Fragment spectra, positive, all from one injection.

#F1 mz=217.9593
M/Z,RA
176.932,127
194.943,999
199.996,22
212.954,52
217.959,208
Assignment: Reads as inorganic or metal-containing ion. Confidence 0.80. Observed at 1.9 min.

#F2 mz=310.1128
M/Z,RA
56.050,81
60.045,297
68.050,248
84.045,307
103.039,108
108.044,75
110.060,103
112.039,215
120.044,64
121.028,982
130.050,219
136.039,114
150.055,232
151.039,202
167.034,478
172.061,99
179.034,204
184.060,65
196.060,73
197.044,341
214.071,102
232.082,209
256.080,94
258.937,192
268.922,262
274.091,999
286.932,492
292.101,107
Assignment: [M+H]+ of C11H19NO9; best candidate, uncertain: N-acetylneuraminate, CC(=O)NC1C(O)CC(O)(C(=O)O)OC1C(O)C(O)CO. Likely class: Organooxygen compounds. Confidence 0.66. Observed at 1.9 min.
Possible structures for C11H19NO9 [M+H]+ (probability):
N-acetylneuraminate, CC(=O)NC1C(O)CC(O)(C(=O)O)OC1C(O)C(O)CO 66%
Aceneuramic acid, CC(=O)NC(C(O)CC(=O)C(=O)O)C(O)C(O)C(O)CO 6%
other 28%
Peak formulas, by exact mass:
274.091 C11H16NO7+ (2 H2O lost)
232.082 C9H14NO6+ (C2H6O3 lost)
214.071 C9H12NO5+ (C2H8O4 lost)
197.044 C9H9O5+
196.060 C9H10NO4+
184.060 C8H10NO4+
179.034 C9H7O4+
172.061 C7H10NO4+
167.034 C8H7O4+
151.039 C8H7O3+
150.055 C8H8NO2+
136.039 C7H6NO2+
130.050 C5H8NO3+
121.028 C7H5O2+
120.044 C7H6NO+
112.039 C5H6NO2+
110.060 C6H8NO+
108.044 C6H6NO+
103.039 C4H7O3+
84.045 C4H6NO+
68.050 C4H6N+
60.045 C2H6NO+
56.050 C3H6N+

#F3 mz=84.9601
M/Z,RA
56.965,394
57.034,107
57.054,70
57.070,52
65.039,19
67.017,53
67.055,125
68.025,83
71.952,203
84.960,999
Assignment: Mass differences fit CO to 56.965. Formula: undetermined. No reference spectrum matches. Observed at 1.9 min.

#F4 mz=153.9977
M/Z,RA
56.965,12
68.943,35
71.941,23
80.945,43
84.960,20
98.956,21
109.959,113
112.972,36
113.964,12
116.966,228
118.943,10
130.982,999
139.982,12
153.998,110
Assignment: Reads as inorganic or metal-containing ion. Confidence 0.80. Observed at 1.9 min.

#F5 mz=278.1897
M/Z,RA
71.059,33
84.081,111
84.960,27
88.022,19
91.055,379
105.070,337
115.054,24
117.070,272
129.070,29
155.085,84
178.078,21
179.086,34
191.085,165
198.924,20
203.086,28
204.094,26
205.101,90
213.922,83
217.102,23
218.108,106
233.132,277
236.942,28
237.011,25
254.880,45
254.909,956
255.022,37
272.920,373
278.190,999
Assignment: Composition C20H24N+; not identified further. Likely class: Dibenzocycloheptenes. Confidence 1.00. Observed at 2.0 min.
Peak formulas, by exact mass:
278.190 C20H24N+ (precursor)
233.132 C18H17+ (C2H7N lost)
205.101 C16H13+ (C4H11N lost)
191.085 C15H11+ (C5H13N lost)
155.085 C12H11+
117.070 C9H9+
105.070 C8H9+
91.055 C7H7+
84.081 C5H10N+

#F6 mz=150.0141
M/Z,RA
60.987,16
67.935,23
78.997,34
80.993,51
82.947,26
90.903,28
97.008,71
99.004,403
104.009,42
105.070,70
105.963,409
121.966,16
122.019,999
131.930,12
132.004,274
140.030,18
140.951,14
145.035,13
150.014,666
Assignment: Mass differences fit H2O to 132.004, CO to 122.019. Formula: undetermined. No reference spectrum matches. Observed at 2.0 min.

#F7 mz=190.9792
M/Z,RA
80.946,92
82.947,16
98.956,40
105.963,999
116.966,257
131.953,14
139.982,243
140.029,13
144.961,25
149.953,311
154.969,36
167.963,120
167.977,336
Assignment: Reads as inorganic or metal-containing ion. Confidence 0.80. Observed at 2.0 min.

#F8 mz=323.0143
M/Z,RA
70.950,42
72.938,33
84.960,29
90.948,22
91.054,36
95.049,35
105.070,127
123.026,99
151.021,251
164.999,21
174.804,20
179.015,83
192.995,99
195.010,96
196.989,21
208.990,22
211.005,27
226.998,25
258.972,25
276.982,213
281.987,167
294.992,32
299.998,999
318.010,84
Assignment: Reads as iron adduct ion (FeC12H15N2O3S+). Confidence 0.56. Observed at 2.0 min.

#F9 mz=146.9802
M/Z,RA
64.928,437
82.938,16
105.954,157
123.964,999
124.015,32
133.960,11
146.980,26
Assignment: Reads as inorganic or metal-containing ion. Confidence 0.80. Observed at 2.0 min.

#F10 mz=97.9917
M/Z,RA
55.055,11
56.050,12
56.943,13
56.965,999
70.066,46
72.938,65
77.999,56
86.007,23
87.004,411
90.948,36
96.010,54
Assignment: Reads as magnesium adduct ion (MgC2H4NS+). Confidence 0.91. Observed at 2.0 min.

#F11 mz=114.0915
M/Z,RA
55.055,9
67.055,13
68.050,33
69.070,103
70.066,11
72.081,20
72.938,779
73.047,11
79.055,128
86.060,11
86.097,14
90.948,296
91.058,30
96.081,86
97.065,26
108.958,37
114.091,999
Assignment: Ion C6H12NO+, likely [M+H]+ of C6H11NO; structure open. Observed at 2.0 min.

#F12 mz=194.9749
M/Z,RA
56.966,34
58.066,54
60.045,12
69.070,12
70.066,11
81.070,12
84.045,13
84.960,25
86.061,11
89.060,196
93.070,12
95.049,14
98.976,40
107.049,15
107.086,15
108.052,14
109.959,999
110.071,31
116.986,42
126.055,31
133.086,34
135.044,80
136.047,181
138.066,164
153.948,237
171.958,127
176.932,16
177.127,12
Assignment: Formula: undetermined. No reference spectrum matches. Observed at 2.0 min.

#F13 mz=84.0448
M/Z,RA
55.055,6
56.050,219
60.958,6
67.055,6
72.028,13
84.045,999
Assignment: Ion C4H6NO+, likely [M+H]+ of C4H5NO; structure open. Confidence 0.80. Observed at 2.0 min.
Peak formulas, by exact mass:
84.045 C4H6NO+ (precursor)
56.050 C3H6N+ (CO lost)

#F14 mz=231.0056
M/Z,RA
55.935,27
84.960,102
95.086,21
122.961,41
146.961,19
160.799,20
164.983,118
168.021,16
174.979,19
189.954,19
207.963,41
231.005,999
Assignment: Reads as inorganic or metal-containing ion. Confidence 0.65. Observed at 2.0 min.

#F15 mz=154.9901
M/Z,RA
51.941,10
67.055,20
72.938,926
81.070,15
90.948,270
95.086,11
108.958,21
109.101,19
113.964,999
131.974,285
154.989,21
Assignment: Reads as inorganic or metal-containing ion. Confidence 0.80. Observed at 2.1 min.

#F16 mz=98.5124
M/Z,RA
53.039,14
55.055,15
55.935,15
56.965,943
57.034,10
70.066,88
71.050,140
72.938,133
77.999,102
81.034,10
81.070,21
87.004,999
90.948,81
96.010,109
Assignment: Formula: undetermined. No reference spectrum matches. Observed at 2.1 min.

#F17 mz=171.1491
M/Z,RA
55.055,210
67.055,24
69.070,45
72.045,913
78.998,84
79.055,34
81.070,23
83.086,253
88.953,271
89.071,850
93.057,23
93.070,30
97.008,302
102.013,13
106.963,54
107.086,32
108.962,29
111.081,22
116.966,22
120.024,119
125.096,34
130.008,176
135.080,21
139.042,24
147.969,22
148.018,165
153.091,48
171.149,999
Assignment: Ion C9H19N2O+, likely [M+H]+ of C9H18N2O; structure open. Confidence 0.90. Observed at 2.1 min.
Possible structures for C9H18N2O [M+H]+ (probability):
3-Cyclohexyl-1,1-dimethylurea, CN(C)C(=O)NC1CCCCC1 48%
other 52%
Peak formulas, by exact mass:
171.149 C9H19N2O+ (precursor)
89.071 C3H9N2O+ (C6H10 lost)
83.086 C6H11+ (C3H8N2O lost)
72.045 C3H6NO+ (C6H13N lost)
69.070 C5H9+
55.055 C4H7+

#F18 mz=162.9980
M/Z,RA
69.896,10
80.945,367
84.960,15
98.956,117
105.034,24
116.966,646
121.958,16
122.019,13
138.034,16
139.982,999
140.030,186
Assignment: Reads as inorganic or metal-containing ion. Confidence 0.80. Observed at 2.1 min.

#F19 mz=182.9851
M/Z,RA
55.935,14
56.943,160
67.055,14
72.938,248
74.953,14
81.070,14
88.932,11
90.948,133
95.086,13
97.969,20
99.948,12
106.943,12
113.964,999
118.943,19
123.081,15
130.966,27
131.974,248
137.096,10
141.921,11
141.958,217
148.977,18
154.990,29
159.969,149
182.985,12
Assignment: Reads as inorganic or metal-containing ion. Confidence 0.80. Observed at 2.1 min.

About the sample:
Instrument: q-exactive plus
Study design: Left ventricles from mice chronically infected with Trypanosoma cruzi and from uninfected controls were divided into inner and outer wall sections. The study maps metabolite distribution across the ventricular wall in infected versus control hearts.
Run type: blank
Study: chronic-stage Chagas disease - inner vs outer left ventricle (mouse)
Keywords: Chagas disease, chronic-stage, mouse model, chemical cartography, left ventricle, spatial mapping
